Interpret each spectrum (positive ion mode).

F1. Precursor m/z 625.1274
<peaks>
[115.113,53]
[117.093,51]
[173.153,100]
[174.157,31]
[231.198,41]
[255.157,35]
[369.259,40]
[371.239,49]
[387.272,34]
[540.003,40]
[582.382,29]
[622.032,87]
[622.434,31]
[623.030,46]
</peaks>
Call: Low-mass fragments fit 115.113 C7H15O+. It comes off at 9.3 min.

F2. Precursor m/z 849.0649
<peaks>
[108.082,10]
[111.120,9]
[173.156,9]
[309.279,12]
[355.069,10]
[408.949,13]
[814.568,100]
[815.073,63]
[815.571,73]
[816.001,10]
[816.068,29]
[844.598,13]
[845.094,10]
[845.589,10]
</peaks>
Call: Not annotated. It comes off at 9.7 min.

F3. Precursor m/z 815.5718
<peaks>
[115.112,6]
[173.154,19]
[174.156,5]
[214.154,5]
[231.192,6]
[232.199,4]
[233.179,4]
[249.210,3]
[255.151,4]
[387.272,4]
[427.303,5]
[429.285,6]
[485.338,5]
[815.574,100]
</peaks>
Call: Unassigned. It comes off at 9.8 min.

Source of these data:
Organism: Homo sapiens
MS platform: maXis
Time: clinic visit
Treatment: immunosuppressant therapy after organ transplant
Side: Left
Extract: methanol 100%
Method: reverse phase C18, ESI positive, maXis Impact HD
Material: axilla skin swab
Clinical group: transplant recipients, chronic illness
Dataset: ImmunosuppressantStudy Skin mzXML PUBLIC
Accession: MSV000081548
